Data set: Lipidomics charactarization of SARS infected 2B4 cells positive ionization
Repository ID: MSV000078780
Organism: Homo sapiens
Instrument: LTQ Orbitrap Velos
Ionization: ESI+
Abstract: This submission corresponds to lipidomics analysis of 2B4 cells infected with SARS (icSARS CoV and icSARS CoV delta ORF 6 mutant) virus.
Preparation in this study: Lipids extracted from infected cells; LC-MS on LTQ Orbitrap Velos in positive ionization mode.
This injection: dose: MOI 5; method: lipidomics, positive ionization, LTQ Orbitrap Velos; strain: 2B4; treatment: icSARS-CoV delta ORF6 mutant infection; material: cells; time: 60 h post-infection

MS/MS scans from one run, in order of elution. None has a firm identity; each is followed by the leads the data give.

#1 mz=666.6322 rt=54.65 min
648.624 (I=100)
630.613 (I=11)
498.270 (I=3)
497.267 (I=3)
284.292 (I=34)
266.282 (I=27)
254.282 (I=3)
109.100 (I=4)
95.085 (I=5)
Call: Tentatively the lipid Cer 42:1;O3 (C42H83NO4, [M+H]+). (p = 0.61).
Peak formulas, by exact mass: m/z 648.624 C42H82NO3+ (loss of H2O); m/z 630.613 C42H80NO2+ (loss of 2 H2O); m/z 284.292 C18H38NO+; m/z 266.282 C18H36N+; m/z 95.085 C7H11+

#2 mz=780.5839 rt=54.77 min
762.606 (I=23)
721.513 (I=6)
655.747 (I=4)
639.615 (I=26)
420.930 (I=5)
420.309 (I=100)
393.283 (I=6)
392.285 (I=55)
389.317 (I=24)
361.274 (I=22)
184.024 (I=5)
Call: Best ion formula, uncertain: C45H83NO7P+. (p = 0.75).
Peak formulas, by exact mass: m/z 721.513 C42H74O7P+ (loss of C3H9N); m/z 420.309 C25H42NO4+; m/z 389.317 C29H41+; m/z 361.274 C26H35N+•

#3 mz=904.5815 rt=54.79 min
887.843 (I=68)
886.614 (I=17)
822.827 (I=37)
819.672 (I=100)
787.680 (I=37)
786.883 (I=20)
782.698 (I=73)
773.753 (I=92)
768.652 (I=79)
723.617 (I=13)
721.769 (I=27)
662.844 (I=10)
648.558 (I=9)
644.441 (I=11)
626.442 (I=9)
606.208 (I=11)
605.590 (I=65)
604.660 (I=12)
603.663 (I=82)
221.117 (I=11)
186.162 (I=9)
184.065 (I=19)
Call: Best ion formula, uncertain: C47H87NO13P+. This scan alone may not settle the call. Much of the strong signal is not assigned to this ion.

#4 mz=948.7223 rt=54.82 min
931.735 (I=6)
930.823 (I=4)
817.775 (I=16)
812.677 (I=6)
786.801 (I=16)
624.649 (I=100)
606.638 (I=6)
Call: Best ion formula, uncertain: C52H102NO13+. This scan alone may not settle the call.

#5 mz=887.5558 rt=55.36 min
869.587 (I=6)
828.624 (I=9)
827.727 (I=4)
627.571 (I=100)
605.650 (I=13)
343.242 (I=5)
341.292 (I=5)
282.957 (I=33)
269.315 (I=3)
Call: Ion formula C45H85NaO13P+; adduct and structure open. This scan alone may not settle the call.

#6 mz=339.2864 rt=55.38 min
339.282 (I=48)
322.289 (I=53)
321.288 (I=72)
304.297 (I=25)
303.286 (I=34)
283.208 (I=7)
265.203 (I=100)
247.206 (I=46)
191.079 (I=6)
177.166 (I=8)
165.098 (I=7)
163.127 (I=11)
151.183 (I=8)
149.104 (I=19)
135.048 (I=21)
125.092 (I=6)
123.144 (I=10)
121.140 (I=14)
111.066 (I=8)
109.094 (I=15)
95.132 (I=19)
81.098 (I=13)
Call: Ion formula C21H39O3+; adduct and structure open. This scan alone may not settle the call. Much of the strong signal is not assigned to this ion.

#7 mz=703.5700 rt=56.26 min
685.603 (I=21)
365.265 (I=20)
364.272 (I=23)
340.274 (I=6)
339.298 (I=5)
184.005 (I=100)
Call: Formula candidates: C39H80N2O6P+, score 0.32. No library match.

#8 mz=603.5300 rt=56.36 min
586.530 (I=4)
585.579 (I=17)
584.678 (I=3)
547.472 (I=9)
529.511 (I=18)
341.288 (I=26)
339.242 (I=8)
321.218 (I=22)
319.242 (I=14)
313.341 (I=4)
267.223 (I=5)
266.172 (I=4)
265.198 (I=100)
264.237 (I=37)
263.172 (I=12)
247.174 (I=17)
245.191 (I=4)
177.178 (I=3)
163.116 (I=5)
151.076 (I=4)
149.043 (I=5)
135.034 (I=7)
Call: Ion formula C39H71O4+; adduct and structure open. This scan alone may not settle the call.

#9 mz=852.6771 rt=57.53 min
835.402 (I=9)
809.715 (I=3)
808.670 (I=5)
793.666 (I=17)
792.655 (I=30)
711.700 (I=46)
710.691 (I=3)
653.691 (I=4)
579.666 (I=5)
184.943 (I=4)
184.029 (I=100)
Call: Likely the lipid PC O-42:4 (C50H94NO7P, [M+H]+). This scan alone may not settle the call. (p = 0.81).
Peak formulas, by exact mass: m/z 793.666 C48H92NO5P+•; m/z 792.655 C48H91NO5P+ (loss of C2H4O2)

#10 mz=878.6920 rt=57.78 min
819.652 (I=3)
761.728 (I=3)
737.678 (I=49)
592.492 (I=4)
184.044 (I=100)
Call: Best ion formula, uncertain: C52H97NO7P+. This scan alone may not settle the call.

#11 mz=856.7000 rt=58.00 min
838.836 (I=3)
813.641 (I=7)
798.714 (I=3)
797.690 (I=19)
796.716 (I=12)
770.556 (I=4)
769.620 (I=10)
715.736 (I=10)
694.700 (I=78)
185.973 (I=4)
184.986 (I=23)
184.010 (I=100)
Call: Best ion formula, uncertain: C50H97NO7P+. What was isolated is the M+2 isotope of that ion.

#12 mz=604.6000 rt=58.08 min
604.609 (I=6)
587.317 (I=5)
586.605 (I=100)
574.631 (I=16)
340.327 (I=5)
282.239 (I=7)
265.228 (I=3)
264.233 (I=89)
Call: Ion formula C40H78NO2+; adduct and structure open. This scan alone may not settle the call. Much of the strong signal is not assigned to this ion.

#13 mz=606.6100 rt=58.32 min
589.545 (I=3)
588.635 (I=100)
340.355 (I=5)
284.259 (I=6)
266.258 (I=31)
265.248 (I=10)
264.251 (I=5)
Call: Ion formula C40H80NO2+; adduct and structure open. This scan alone may not settle the call. Much of the strong signal is not assigned to this ion.

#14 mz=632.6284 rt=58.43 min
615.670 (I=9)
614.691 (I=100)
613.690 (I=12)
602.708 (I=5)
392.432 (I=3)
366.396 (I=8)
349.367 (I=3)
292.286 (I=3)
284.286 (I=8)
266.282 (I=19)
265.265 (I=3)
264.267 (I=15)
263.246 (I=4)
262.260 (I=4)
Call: Ion formula C42H82NO2+; adduct and structure open. This scan alone may not settle the call.

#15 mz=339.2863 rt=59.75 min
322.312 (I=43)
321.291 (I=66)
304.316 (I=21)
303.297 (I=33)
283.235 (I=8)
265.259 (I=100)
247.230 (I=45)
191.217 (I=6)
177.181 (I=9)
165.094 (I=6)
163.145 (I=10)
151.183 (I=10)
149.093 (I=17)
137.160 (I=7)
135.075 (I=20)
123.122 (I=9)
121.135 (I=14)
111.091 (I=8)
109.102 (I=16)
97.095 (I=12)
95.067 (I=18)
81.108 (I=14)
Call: Ion formula C21H39O3+; adduct and structure open. This scan alone may not settle the call. Much of the strong signal is not assigned to this ion.

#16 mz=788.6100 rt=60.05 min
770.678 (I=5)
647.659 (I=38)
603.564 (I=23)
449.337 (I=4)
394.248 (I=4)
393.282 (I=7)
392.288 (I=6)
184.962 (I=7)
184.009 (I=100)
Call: Best ion formula, uncertain: C44H87NO8P+. This scan alone may not settle the call.

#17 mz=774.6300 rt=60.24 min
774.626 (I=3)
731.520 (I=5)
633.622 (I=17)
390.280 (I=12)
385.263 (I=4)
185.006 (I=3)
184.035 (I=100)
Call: Likely the lipid PC O-36:1 (C44H88NO7P, [M+H]+). (p = 0.88).
Peak formulas, by exact mass: m/z 774.626 precursor; m/z 184.035 C4H11NO5P+

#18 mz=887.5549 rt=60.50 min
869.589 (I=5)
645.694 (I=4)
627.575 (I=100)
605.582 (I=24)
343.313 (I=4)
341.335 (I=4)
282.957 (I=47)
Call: Best ion formula, uncertain: C47H84O13P+. This scan alone may not settle the call.

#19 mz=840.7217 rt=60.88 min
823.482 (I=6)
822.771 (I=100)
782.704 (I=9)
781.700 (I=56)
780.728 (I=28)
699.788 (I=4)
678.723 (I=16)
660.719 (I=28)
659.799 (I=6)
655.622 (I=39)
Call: Best ion formula, uncertain: C50H98NO8+. Much of the strong signal is not assigned to this ion.

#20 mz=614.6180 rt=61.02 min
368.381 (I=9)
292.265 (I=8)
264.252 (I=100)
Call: Best ion formula, uncertain: C42H80NO+. This scan alone may not settle the call. Much of the strong signal is not assigned to this ion.

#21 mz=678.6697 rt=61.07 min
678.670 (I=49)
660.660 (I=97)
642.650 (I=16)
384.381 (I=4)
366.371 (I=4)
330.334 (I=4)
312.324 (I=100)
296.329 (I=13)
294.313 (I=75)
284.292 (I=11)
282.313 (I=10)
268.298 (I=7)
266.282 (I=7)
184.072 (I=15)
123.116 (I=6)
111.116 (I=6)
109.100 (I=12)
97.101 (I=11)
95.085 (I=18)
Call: Tentatively the lipid Cer 44:1;O2 (C44H87NO3, [M+H]+). (p = 0.64).
Peak formulas, by exact mass: m/z 678.670 precursor; m/z 660.660 C44H86NO2+ (loss of H2O); m/z 642.650 C44H84NO+ (loss of 2 H2O); m/z 312.324 C20H42NO+; m/z 296.329 C20H42N+; m/z 294.313 C20H40N+; m/z 284.292 C18H38NO+; m/z 282.313 C19H40N+; m/z 268.298 C18H38N+; m/z 266.282 C18H36N+; m/z 123.116 C9H15+; m/z 111.116 C8H15+; m/z 109.100 C8H13+; m/z 97.101 C7H13+; m/z 95.085 C7H11+

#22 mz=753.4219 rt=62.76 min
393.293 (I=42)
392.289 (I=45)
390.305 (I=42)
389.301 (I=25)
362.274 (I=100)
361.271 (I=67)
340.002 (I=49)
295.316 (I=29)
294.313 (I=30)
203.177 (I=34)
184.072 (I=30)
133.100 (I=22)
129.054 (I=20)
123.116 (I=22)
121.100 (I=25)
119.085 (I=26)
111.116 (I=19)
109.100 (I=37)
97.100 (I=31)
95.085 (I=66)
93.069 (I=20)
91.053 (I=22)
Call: Fragments with one fitting formula: 133.100 C10H13+, 129.054 C6H9O3+, 123.116 C9H15+, 121.100 C9H13+, 119.085 C9H11+, 111.116 C8H15+, 109.100 C8H13+, 97.100 C7H13+, 95.085 C7H11+, 93.069 C7H9+, 91.053 C7H7+. Commonly read as 91.053 (benzyl or tropylium), though other structures fit. No confident formula. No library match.
